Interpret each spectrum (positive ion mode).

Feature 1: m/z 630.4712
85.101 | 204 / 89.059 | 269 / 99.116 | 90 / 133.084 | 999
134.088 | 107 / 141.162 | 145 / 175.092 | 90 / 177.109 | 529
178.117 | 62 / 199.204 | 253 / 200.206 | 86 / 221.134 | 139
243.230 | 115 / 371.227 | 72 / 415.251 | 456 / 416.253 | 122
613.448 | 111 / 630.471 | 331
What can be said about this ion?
Precursor loses NH3 to 613.448. C31H68NO11+; most likely C31H64O11 as [M+NH4]+. No structure assigned. A better scan would help confirm this. Retention 416 s.

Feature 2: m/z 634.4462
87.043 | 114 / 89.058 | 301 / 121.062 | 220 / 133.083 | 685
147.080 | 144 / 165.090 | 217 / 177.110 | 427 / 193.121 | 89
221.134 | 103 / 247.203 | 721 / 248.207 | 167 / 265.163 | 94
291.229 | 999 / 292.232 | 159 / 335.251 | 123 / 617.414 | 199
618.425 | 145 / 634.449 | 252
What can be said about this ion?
Fragment formulas: 291.229 C19H31O2+, 247.203 C17H27O+, 177.110 C8H17O4+. Tentatively Nonoxynol-9, CCCCCCCCCc1ccc(OCCOCCOCCOCCOCCOCCOCCOCCOCCO)cc1 (C33H60O10, [M+NH4]+). Retention 428 s.
Ranked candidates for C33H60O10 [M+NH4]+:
- Nonoxynol-9, CCCCCCCCCc1ccc(OCCOCCOCCOCCOCCOCCOCCOCCOCCO)cc1: 0.53
- CCC(C)CCC(CC)c1ccc(OCCOCCOCCOCCOCCOCCOCCOCCOCCO)cc1: 0.07
- CCC(C)CC(C)(CC)c1ccc(OCCOCCOCCOCCOCCOCCOCCOCCOCCO)cc1: 0.06
- CCCCCCC(C)(C)c1ccc(OCCOCCOCCOCCOCCOCCOCCOCCOCCO)cc1: 0.05
- not listed: 0.29

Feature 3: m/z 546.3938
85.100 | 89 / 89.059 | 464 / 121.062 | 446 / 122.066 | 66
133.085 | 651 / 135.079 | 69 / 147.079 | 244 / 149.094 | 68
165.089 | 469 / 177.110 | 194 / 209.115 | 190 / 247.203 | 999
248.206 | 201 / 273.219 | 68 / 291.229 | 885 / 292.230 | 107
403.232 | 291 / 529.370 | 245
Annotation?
Precursor loses NH3 to 529.370. Tentatively CCCCCCCCCc1ccc(OCCOCCOCCOCCOCCOCCOCCO)cc1 or a related isomer (C29H52O8, [M+NH4]+). Retention 429 s.
Ranked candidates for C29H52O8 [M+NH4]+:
- CCCCCCCCCc1ccc(OCCOCCOCCOCCOCCOCCOCCO)cc1: 0.21
- CCCCCCC(C)(C)c1ccc(OCCOCCOCCOCCOCCOCCOCCO)cc1: 0.17
- not listed: 0.62

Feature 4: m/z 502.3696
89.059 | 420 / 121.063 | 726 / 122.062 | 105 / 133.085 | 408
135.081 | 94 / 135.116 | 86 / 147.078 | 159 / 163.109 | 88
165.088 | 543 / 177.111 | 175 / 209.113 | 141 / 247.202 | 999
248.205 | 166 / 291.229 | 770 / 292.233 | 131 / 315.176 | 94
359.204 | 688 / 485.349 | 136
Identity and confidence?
Tentatively CCCCCCCCCc1ccc(OCCOCCOCCOCCOCCOCCO)cc1 or a related isomer (C27H48O7, [M+NH4]+). Retention 430 s.
Ranked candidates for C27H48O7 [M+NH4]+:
- CCCCCCCCCc1ccc(OCCOCCOCCOCCOCCOCCO)cc1: 0.37
- CCCCCCC(C)(C)c1ccc(OCCOCCOCCOCCOCCOCCO)cc1: 0.29
- CCC(C)CCC(CC)c1ccc(OCCOCCOCCOCCOCCOCCO)cc1: 0.04
- not listed: 0.30

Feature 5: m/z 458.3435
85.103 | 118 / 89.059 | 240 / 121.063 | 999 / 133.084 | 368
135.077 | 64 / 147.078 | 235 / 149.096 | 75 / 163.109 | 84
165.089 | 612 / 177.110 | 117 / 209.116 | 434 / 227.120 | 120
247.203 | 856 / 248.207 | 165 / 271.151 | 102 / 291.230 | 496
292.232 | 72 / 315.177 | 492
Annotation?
C25H48NO6+; most likely C25H44O6 as [M+NH4]+. No structure assigned. A better scan would help confirm this. Retention 430 s.
Ranked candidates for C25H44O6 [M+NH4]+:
- CCCCCCC(C)(C)c1ccc(OCCOCCOCCOCCOCCO)cc1: 0.23
- CCCCCCCCCc1ccc(OCCOCCOCCOCCOCCO)cc1: 0.11
- not listed: 0.66

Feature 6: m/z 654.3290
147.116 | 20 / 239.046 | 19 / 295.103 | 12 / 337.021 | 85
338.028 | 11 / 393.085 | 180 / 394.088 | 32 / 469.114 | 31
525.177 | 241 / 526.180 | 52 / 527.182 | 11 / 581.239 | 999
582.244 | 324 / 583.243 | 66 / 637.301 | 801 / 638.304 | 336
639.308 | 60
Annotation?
Precursor loses NH3 to 637.301. Candidate ion formulas, none certain: C36H48NO10+ (score 0.27, explains 98%); C42H44N3O4+ (score 0.14, explains 98%). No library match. Retention 496 s.

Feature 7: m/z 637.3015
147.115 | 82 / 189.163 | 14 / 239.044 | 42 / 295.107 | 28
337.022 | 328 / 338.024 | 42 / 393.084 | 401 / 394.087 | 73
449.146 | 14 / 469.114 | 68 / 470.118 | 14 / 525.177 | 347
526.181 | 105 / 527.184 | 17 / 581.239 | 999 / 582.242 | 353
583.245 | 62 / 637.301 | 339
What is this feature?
Precursor loses C4H8 to 581.239. Ion formula probably C33H51O8P2+. Retention 497 s.

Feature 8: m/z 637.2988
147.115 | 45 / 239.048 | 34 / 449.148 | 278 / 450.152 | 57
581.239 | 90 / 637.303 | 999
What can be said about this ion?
Precursor loses C4H8 to 581.239. Candidate ion formulas, none certain: C36H45O10+ (score 0.17, explains 100%). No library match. Retention 529 s.

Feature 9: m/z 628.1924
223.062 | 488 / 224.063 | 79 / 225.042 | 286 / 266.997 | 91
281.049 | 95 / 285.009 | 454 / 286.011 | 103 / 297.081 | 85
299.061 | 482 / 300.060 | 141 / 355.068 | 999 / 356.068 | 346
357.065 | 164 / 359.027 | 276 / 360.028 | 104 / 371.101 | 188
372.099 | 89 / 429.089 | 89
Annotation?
Reads as siloxane background ion. Retention 541 s.

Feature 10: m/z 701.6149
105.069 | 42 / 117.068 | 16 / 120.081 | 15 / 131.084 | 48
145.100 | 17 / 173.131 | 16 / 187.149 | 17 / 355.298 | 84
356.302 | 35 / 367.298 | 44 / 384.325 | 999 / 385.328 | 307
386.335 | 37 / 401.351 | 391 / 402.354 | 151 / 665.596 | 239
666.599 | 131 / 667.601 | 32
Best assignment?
Precursor loses 2 H2O to 665.596. Fragments: 665.596 C44H77N2O2+, 401.351 C26H45N2O+, 384.325 C26H42NO+, 131.084 C10H11+, 105.069 C8H9+. Ion formula probably C44H81N2O4+. Retention 545 s.
Ranked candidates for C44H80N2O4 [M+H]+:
- CCCCCCC(O)CCCCCCCCCCC(=O)NCc1cccc(CNC(=O)CCCCCCCCCCC(O)CCCCCC)c1: 0.28
- CCCCCCC(O)CCCCCCCCCCC(=O)NCc1ccc(CNC(=O)CCCCCCCCCCC(O)CCCCCC)cc1: 0.17
- CCCCCCCC(O)CCCCCCCCCC(=O)NCc1cccc(CNC(=O)CCCCCCCCCC(O)CCCCCCC)c1: 0.03
- not listed: 0.52

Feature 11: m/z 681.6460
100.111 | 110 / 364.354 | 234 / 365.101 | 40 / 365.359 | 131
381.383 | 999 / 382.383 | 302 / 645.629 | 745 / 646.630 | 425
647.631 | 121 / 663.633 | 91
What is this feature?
Precursor loses 2 H2O to 645.629. Assigned ions: 645.629 C42H81N2O2+, 381.383 C24H49N2O+. Tentatively CCCCCCC(O)CCCCCCCCCCC(=O)NCCCCCCNC(=O)CCCCCCCCCCC(O)CCCCCC or a related isomer (C42H84N2O4, [M+H]+). Retention 549 s.
Ranked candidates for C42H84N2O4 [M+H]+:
- CCCCCCC(O)CCCCCCCCCCC(=O)NCCCCCCNC(=O)CCCCCCCCCCC(O)CCCCCC: 0.51
- CCCCCCCCC(O)CCCCCCCCC(=O)NCCCCCCNC(=O)CCCCCCCCC(O)CCCCCCCC: 0.04
- not listed: 0.45

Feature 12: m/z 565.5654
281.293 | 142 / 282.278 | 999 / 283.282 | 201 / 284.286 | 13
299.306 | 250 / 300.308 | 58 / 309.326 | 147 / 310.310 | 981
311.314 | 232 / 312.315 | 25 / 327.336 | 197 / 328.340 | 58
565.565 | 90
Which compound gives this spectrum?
Likely N-[2-(hexadecanoylamino)ethyl]octadecanamide, CCCCCCCCCCCCCCCCCC(=O)NCCNC(=O)CCCCCCCCCCCCCCC or a close isomer (C36H72N2O2, [M+H]+). Likely class: Fatty Acyls. Retention 591 s.
Ranked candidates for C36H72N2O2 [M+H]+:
- N-[2-(hexadecanoylamino)ethyl]octadecanamide, CCCCCCCCCCCCCCCCCC(=O)NCCNC(=O)CCCCCCCCCCCCCCC: 0.73
- not listed: 0.27

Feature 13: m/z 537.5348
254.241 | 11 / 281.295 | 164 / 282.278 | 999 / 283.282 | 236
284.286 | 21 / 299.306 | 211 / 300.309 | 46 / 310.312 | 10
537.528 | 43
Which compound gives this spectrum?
Fragments: 299.306 C18H39N2O+, 282.278 C18H36NO+, 281.295 C18H37N2+. Tentatively N-[2-(hexadecanoylamino)ethyl]hexadecanamide, CCCCCCCCCCCCCCCC(=O)NCCNC(=O)CCCCCCCCCCCCCCC or a related isomer (C34H68N2O2, [M+H]+). Retention 690 s.
Ranked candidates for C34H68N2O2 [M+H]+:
- N-[2-(hexadecanoylamino)ethyl]hexadecanamide, CCCCCCCCCCCCCCCC(=O)NCCNC(=O)CCCCCCCCCCCCCCC: 0.68
- not listed: 0.32

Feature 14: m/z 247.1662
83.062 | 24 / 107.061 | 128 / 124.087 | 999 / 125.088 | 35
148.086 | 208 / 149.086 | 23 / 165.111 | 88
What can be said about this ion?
Ion formula probably C12H19N6+. Retention 731 s.

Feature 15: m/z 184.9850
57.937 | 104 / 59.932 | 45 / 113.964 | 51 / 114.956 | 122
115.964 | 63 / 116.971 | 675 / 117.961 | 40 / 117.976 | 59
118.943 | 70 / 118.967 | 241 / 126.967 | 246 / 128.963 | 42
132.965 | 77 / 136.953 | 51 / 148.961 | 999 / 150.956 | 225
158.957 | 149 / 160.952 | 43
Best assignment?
Reads as inorganic or metal-containing ion. Retention 735 s.

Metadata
Organism: Solanum tuberosum
Acquired on: maXis
Preparation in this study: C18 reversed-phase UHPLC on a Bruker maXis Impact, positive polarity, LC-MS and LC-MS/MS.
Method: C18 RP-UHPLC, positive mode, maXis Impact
Title: Food potato 2018
